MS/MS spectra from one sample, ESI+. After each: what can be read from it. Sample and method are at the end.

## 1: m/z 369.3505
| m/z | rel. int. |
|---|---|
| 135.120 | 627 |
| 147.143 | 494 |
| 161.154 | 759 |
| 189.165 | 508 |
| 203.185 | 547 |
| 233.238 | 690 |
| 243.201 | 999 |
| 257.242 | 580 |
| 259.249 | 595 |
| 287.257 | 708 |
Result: The ion is C27H45+. This scan alone may not settle the call. Some main peaks are unassigned, so the spectrum may be mixed. Retention 1662 s.

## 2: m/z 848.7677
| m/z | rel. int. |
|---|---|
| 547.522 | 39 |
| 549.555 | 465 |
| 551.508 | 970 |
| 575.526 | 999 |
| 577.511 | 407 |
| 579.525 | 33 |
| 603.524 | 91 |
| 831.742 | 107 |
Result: The ion is C53H102NO6+. This scan alone may not settle the call. Retention 1665 s.

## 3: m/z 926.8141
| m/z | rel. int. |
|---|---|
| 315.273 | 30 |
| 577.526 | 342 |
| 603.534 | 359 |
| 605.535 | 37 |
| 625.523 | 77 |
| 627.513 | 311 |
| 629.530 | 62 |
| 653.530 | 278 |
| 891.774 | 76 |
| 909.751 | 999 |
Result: Best ion formula, uncertain: C59H108NO6+. Some main peaks are unassigned, so the spectrum may be mixed. Retention 1669 s.

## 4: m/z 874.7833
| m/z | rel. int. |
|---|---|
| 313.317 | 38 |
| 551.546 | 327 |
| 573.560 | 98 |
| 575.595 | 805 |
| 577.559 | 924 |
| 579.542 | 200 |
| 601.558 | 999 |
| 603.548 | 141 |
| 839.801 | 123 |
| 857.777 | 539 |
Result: Best ion formula, uncertain: C55H104NO6+. Retention 1669 s.

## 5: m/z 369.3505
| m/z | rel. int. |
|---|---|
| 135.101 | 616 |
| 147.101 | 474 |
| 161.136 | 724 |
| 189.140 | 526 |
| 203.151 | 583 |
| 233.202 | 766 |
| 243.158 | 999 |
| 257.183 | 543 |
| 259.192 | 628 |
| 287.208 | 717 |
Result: Best ion formula, uncertain: C27H45+. This scan alone may not settle the call. Some main peaks are unassigned, so the spectrum may be mixed. Retention 1671 s.

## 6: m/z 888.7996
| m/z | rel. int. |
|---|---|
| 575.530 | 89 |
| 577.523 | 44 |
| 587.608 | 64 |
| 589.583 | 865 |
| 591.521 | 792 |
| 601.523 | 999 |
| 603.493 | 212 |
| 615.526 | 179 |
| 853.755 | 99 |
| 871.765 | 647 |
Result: The ion is C56H106NO6+. This scan alone may not settle the call. Retention 1671 s.

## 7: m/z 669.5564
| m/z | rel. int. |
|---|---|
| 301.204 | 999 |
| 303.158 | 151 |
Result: The ion is C45H74NaO2+. This scan alone may not settle the call. Some main peaks are unassigned, so the spectrum may be mixed. Retention 1672 s.

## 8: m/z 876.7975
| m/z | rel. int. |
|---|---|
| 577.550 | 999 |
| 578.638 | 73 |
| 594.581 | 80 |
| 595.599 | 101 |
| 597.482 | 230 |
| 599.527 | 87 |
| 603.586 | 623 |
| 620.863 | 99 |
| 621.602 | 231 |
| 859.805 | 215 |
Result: Best ion formula, uncertain: C55H106NO6+. This scan alone may not settle the call. Retention 1675 s.

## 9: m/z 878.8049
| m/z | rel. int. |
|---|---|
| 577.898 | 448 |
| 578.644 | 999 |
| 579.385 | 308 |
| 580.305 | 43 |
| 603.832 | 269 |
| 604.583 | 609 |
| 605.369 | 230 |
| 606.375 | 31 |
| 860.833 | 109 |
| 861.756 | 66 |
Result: Best ion formula, uncertain: C55H106NO6+. The selected precursor is its M+2 isotope peak. Retention 1677 s.

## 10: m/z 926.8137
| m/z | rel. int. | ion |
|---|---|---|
| 269.207 | 39 |  |
| 287.223 | 87 |  |
| 341.282 | 32 |  |
| 603.665 | 37 |  |
| 605.516 | 999 | C38H69O5+ |
| 625.512 | 229 |  |
| 627.510 | 220 |  |
| 891.751 | 33 |  |
| 909.766 | 476 |  |
Result: Best ion formula, uncertain: C59H108NO6+. Retention 1679 s.

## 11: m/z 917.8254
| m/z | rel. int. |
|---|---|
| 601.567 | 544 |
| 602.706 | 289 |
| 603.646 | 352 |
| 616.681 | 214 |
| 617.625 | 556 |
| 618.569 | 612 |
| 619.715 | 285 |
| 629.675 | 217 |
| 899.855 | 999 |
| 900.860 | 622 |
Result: Best ion formula, uncertain: C57H109N2O6+. Another ion of the same compound would help confirm this. Retention 1679 s.

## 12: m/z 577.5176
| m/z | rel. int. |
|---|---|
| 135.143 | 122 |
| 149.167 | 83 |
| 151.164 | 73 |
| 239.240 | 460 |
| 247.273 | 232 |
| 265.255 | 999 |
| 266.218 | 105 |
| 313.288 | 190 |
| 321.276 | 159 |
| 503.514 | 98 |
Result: Best ion formula, uncertain: C37H69O4+. This scan alone may not settle the call. Retention 1679 s.

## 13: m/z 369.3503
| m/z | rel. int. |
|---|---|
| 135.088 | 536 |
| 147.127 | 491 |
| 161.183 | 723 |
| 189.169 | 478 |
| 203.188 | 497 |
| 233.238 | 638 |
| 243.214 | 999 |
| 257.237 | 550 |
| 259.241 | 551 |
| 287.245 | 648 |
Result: Best ion formula, uncertain: C27H45+. This scan alone may not settle the call. Some main peaks are unassigned, so the spectrum may be mixed. Retention 1681 s.

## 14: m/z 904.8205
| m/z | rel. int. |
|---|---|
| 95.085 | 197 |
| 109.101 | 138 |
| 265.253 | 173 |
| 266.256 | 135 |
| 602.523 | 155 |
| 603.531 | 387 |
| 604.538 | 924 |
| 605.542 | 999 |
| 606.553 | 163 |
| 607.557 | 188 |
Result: Best ion formula, uncertain: C57H108NO6+. The selected precursor is its M+2 isotope peak. Retention 1681 s.

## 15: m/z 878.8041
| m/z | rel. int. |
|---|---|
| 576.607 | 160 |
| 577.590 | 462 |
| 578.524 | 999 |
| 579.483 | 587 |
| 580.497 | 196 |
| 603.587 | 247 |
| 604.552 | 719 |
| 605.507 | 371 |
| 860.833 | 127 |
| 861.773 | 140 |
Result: Best ion formula, uncertain: C55H106NO6+. Likely class: Glycerolipids. The selected precursor is its M+2 isotope peak. (p = 0.90). Retention 1686 s.

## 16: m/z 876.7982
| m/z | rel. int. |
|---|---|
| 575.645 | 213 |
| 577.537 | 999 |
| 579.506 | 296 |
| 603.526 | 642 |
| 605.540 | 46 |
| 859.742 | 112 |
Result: Best ion formula, uncertain: C55H106NO6+. This scan alone may not settle the call. Retention 1692 s.

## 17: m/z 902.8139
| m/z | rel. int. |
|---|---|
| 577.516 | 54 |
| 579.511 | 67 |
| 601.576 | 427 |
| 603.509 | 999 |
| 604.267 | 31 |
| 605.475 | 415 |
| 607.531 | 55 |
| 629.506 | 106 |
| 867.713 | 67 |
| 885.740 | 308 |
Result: The ion is C57H108NO6+. This scan alone may not settle the call. Some main peaks are unassigned, so the spectrum may be mixed. Retention 1696 s.

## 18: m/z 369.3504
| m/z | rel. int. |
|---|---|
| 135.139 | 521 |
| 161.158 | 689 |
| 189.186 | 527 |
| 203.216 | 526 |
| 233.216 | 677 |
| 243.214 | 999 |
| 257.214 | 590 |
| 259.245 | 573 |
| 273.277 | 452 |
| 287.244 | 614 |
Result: Best ion formula, uncertain: C27H45+. This scan alone may not settle the call. Some main peaks are unassigned, so the spectrum may be mixed. Retention 1700 s.

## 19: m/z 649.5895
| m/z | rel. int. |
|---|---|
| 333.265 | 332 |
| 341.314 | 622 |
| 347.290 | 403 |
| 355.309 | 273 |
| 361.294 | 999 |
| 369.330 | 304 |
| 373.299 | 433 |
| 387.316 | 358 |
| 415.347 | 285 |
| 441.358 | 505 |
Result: Best ion formula, uncertain: C45H77O2+. This scan alone may not settle the call. Some main peaks are unassigned, so the spectrum may be mixed. Retention 1704 s.

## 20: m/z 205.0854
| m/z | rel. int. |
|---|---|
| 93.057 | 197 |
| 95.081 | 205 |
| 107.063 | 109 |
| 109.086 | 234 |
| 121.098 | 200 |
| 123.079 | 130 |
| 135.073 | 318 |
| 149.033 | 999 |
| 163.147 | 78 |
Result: The ion is C12H13O3+. This scan alone may not settle the call. Some main peaks are unassigned, so the spectrum may be mixed. Retention 1704 s.

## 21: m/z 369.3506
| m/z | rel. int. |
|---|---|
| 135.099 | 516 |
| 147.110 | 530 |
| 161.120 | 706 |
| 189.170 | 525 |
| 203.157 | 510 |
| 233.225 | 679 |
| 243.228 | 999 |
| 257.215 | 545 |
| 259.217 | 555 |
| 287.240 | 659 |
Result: Best ion formula, uncertain: C27H45+. This scan alone may not settle the call. Some main peaks are unassigned, so the spectrum may be mixed. Retention 1708 s.

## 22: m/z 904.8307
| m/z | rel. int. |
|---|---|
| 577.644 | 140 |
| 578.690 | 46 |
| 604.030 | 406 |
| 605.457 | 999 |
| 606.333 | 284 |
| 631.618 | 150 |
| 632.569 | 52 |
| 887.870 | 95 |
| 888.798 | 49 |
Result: Best ion formula, uncertain: C57H110NO6+. Some main peaks are unassigned, so the spectrum may be mixed. Retention 1709 s.

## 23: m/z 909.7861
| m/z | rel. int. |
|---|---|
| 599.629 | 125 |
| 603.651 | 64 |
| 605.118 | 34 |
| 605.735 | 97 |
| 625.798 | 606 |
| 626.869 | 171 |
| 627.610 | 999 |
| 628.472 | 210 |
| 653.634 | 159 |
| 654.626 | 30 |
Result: The ion is C57H106NaO6+. This scan alone may not settle the call. Retention 1710 s.

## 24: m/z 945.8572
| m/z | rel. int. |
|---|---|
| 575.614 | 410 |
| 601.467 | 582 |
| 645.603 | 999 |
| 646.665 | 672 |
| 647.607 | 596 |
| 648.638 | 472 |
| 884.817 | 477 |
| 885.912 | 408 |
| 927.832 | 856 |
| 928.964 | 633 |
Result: Best ion formula, uncertain: C59H113N2O6+. Another ion of the same compound would help confirm this. Retention 1712 s.

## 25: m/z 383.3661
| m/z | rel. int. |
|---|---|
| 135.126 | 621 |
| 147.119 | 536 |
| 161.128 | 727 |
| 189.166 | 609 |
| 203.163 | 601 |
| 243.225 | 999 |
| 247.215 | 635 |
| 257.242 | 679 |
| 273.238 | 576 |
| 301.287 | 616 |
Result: The ion is C28H47+. This scan alone may not settle the call. Some main peaks are unassigned, so the spectrum may be mixed. Retention 1718 s.

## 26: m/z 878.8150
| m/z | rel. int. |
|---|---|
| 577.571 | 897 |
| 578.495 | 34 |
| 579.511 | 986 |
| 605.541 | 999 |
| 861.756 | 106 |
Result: The ion is C55H108NO6+. This scan alone may not settle the call. Retention 1720 s.

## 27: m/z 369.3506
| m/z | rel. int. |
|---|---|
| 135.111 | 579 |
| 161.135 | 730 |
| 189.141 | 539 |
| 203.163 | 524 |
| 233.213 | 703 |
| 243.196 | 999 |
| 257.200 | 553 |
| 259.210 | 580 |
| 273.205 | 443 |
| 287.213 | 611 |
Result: Best ion formula, uncertain: C27H45+. This scan alone may not settle the call. Some main peaks are unassigned, so the spectrum may be mixed. Retention 1720 s.

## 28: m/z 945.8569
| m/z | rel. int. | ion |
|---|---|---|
| 95.085 | 343 | C7H11+ |
| 105.090 | 704 | C5H13O2+ |
| 109.101 | 273 | C8H13+ |
| 576.508 | 334 |  |
| 604.540 | 418 |  |
| 645.581 | 467 | C42H77O4+ |
| 646.584 | 999 |  |
| 648.597 | 331 |  |
| 672.597 | 421 |  |
| 909.825 | 723 |  |
Result: Best ion formula, uncertain: C59H113N2O6+. Another ion of the same compound would help confirm this. (p = 0.78). Retention 1723 s.

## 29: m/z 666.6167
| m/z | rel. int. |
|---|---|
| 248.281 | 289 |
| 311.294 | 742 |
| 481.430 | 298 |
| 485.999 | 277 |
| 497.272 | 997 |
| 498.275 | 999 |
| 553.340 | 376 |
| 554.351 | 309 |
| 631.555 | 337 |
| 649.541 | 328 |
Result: Best ion formula, uncertain: C45H80NO2+. This scan alone may not settle the call. Some main peaks are unassigned, so the spectrum may be mixed. Retention 1724 s.

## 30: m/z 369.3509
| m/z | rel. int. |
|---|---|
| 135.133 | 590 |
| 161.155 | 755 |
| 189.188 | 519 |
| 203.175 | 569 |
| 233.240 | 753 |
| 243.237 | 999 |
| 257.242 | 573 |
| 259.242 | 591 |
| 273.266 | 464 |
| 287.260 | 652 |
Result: Best ion formula, uncertain: C27H45+. This scan alone may not settle the call. Some main peaks are unassigned, so the spectrum may be mixed. Retention 1730 s.

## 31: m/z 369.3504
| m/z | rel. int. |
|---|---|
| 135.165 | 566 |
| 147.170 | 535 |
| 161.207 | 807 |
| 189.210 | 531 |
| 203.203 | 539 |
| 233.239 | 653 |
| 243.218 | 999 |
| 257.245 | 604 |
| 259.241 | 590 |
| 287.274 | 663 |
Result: Best ion formula, uncertain: C27H45+. This scan alone may not settle the call. Some main peaks are unassigned, so the spectrum may be mixed. Retention 1739 s.

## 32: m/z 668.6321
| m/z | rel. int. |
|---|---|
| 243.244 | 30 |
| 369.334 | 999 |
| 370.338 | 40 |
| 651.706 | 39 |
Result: The ion is C45H82NO2+. This scan alone may not settle the call. Some main peaks are unassigned, so the spectrum may be mixed. Retention 1740 s.

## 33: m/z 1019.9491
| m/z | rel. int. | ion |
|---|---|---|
| 95.085 | 58 | C7H11+ |
| 109.101 | 39 | C8H13+ |
| 135.117 | 35 | C10H15+ |
| 161.133 | 35 | C12H17+ |
| 369.352 | 65 | C27H45+ |
| 649.591 | 38 | C45H77O2+ |
| 689.622 | 65 | C48H81O2+ |
| 697.663 | 49 | C51H85+ |
| 737.695 | 100 | C54H89+ |
| 1019.950 | 999 | C72H123O2+ precursor |
Result: C72H123O2+; most likely C72H122O2 as [M+H]+. No structure assigned. This scan alone may not settle the call. (p = 0.71). Retention 1742 s.
Possible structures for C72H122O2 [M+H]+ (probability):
CC(C)CCCC(C)C1CCC2C3CC=C4CC(CCCCCCCCC=CCCCCCCCC(=O)OC5CCC6(C)C(=CCC7C6CCC6(C)C(C(C)CCCC(C)C)CCC76)C5)CCC4(C)C3CCC12C, p=0.25
something else, p=0.75

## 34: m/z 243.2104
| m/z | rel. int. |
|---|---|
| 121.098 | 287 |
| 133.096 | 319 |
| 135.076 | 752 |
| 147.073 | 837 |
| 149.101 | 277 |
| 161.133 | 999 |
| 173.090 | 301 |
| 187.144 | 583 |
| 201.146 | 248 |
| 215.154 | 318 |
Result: The ion is C18H27+. This scan alone may not settle the call. Some main peaks are unassigned, so the spectrum may be mixed. Retention 1747 s.

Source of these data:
Organism or sample type: Homo sapiens
Extract: modified Folch chloroform/methanol
Material: plasma
Method: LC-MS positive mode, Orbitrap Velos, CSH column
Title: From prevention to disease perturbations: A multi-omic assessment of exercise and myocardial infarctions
